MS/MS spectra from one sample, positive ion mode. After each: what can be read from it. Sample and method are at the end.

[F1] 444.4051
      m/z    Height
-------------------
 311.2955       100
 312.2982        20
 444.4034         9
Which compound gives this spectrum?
Best ion formula, uncertain: C26H54NO4+. (p = 0.68). RT = 524 s.
Candidates for C26H54NO4 [M]+, with the chance of each: CCCCCCCCCCCCCCCCCC(=O)OCC[N+](C)(C)CCOCCO (in silico), p=0.11 | something else, p=0.89
Peak assignments: 311.2955 C20H39O2+ | 444.4034 precursor

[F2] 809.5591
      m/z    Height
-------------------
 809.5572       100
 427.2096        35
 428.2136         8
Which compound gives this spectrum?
Likely formula C40H82O14 ([M+Na]+, ion C40H82NaO14+). Another ion of the same compound would help confirm this. (p = 0.72). RT = 542 s

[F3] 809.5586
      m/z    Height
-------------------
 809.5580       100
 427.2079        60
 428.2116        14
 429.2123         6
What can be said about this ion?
Likely formula C40H82O14 ([M+Na]+, ion C40H82NaO14+). Another ion of the same compound would help confirm this. (p = 0.76). RT = 543 s

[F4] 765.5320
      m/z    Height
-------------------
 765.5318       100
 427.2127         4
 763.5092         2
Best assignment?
Best ion formula, uncertain: C42H79NaO8P+. Another ion of the same compound would help confirm this. RT = 543 s

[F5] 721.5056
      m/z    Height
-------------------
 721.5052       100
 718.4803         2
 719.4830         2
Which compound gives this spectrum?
Best ion formula, uncertain: C36H74NaO12+. Another ion of the same compound would help confirm this. RT = 546 s

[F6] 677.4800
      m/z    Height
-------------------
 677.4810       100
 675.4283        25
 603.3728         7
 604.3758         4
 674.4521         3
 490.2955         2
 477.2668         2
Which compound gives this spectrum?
Best ion formula, uncertain: C34H70NaO11+. Another ion of the same compound would help confirm this. RT = 548 s

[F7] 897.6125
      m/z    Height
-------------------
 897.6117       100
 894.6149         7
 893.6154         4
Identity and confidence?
The ion is C44H90NaO16+. Another ion of the same compound would help confirm this. RT = 551 s

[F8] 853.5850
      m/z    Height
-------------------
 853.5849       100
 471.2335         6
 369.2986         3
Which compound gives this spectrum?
The ion is C42H86NaO15+. Another ion of the same compound would help confirm this. RT = 552 s

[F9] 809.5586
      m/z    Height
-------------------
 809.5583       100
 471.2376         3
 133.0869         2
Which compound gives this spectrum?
The ion is C40H82NaO14+. Another ion of the same compound would help confirm this. RT = 554 s

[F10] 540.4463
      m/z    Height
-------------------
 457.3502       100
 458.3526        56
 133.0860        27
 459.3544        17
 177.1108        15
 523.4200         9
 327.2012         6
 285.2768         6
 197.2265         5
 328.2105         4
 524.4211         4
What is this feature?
Likely formula C28H58O8 ([M+NH4]+, ion C28H62NO8+). Some main peaks are unassigned, so the spectrum may be mixed. RT = 566 s

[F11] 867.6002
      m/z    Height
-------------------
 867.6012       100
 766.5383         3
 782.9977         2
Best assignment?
Tentatively CCCCCCCCCCCCCCCOCCOCCOCCOCCOCCOCCOCCOCCOCCOCCOCCOCCOCCOCCO or a related isomer (C43H88O15, [M+Na]+). A better scan would help confirm this. (p = 0.52). RT = 579 s.
Candidates for C43H88O15 [M+Na]+, with the chance of each: CCCCCCCCCCCCCCCOCCOCCOCCOCCOCCOCCOCCOCCOCCOCCOCCOCCOCCOCCO, p=0.52 | something else, p=0.48

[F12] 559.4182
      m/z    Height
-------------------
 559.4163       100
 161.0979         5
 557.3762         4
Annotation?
Best ion formula, uncertain: C29H60NaO8+. A better scan would help confirm this. RT = 580 s

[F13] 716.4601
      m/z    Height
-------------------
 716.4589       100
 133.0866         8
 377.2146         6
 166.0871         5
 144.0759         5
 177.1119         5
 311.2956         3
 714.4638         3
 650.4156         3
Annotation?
Best ion formula, uncertain: C34H70NO12S+. A better scan would help confirm this. (p = 0.73). RT = 582 s.
Peak assignments: 133.0866 C6H13O3+ | 166.0871 C9H12NO2+ | 177.1119 C8H17O4+ | 311.2956 C20H39O2+ | 716.4589 precursor

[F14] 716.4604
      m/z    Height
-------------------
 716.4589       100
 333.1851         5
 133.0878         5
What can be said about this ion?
Best ion formula, uncertain: C34H70NO12S+. A better scan would help confirm this. (p = 0.73). RT = 584 s

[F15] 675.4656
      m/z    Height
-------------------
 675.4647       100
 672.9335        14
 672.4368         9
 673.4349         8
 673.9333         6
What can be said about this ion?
Best ion formula, uncertain: C34H68NaO11+. RT = 589 s

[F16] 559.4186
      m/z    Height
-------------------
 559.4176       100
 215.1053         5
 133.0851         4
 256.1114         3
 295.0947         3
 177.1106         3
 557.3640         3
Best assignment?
Best ion formula, uncertain: C29H60NaO8+. Class: Organooxygen compounds. A better scan would help confirm this. (p = 0.72). RT = 591 s.
Candidates for C29H60O8 [M+Na]+, with the chance of each: CCCCCCCCCCCCCOCCOCCOCCOCCOCCOCCOCCOCC, p=0.23 | CCCCCCCCCCCCCCCOCCOCCOCCOCCOCCOCCOCCO, p=0.09 | something else, p=0.68

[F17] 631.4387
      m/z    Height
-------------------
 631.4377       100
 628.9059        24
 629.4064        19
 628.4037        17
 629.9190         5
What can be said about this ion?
The ion is C32H64NaO10+. Another ion of the same compound would help confirm this. RT = 592 s

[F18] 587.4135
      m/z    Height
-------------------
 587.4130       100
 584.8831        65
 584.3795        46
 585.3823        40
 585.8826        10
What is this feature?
The ion is C30H60NaO9+. Another ion of the same compound would help confirm this. Some main peaks are unassigned, so the spectrum may be mixed. RT = 594 s

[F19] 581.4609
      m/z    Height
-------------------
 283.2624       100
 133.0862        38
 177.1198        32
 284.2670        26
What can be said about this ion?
Tentatively CCCCCCCCCCCCCCCOCCOCCOCCOCCOCCOCCOCCOCCO or a related isomer (C31H64O9, [M+H]+). A better scan would help confirm this. (p = 0.51). RT = 594 s.
Candidates for C31H64O9 [M+H]+, with the chance of each: CCCCCCCCCCCCCCCOCCOCCOCCOCCOCCOCCOCCOCCO, p=0.51 | something else, p=0.49
Peak assignments: 283.2624 C18H35O2+

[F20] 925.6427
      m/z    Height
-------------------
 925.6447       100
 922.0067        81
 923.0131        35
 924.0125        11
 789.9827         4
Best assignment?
Best ion formula, uncertain: C46H94NaO16+. Another ion of the same compound would help confirm this. Some main peaks are unassigned, so the spectrum may be mixed. RT = 604 s

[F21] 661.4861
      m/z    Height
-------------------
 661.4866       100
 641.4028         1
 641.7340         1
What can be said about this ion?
The ion is C34H70NaO10+. Another ion of the same compound would help confirm this. RT = 617 s

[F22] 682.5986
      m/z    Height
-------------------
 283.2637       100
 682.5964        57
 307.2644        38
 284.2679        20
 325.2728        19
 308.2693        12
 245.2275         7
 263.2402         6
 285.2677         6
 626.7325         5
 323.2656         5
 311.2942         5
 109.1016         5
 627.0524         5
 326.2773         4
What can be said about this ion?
Best ion formula, uncertain: C41H80NO6+. (p = 0.58). RT = 618 s.
Peak assignments: 109.1016 C8H13+ | 245.2275 C18H29+ | 283.2637 C18H35O2+ | 307.2644 C20H35O2+ | 311.2942 C20H39O2+ | 325.2728 C20H37O3+ | 682.5964 precursor

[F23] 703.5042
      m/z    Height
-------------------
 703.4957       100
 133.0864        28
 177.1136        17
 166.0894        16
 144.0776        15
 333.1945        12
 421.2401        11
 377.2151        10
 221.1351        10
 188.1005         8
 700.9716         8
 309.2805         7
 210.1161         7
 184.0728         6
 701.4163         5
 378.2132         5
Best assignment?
Best ion formula, uncertain: C36H72NaO11+. Another ion of the same compound would help confirm this. (p = 0.66). RT = 638 s.
Peak assignments: 133.0864 C6H13O3+ | 177.1136 C8H17O4+ | 309.2805 C20H37O2+ | 333.1945 C16H29O7+ | 703.4957 precursor

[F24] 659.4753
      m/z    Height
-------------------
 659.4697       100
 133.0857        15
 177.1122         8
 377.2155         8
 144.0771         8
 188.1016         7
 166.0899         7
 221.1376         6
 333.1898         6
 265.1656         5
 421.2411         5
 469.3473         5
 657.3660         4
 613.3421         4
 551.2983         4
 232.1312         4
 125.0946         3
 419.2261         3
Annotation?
Tentatively CCCCCCCCCCCCCCCCCC(=O)OCCOCCOCCOCCOCCOCCOCCOCCO or a related isomer (C34H68O10, [M+Na]+). A better scan would help confirm this. (p = 0.50). RT = 641 s.
Candidates for C34H68O10 [M+Na]+, with the chance of each: CCCCCCCCCCCCCCCCCC(=O)OCCOCCOCCOCCOCCOCCOCCOCCO, p=0.50 | something else, p=0.50
Peak assignments: 265.1656 C12H25O6+ | 419.2261 C18H36NaO9+ | 469.3473 C25H50NaO6+ | 659.4697 precursor

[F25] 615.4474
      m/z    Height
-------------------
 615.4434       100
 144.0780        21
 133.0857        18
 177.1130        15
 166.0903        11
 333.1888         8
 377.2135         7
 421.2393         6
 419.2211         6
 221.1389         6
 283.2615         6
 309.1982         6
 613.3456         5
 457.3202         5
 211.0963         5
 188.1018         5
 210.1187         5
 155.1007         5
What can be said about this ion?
Tentatively CCCCCCCCCCCCCCCCCC(=O)OCCOCCOCCOCCOCCOCCOCCO or a related isomer (C32H64O9, [M+Na]+). Class: Fatty Acyls. Another ion of the same compound would help confirm this. (p = 0.58). RT = 644 s.
Peak assignments: 283.2615 C18H35O2+ | 419.2211 C18H36NaO9+ | 615.4434 precursor

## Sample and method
Source given for the study: Homo sapiens
Acquired on: maXis
Material: child mattress dust
Health: asthma
Dataset: Mattress Dust
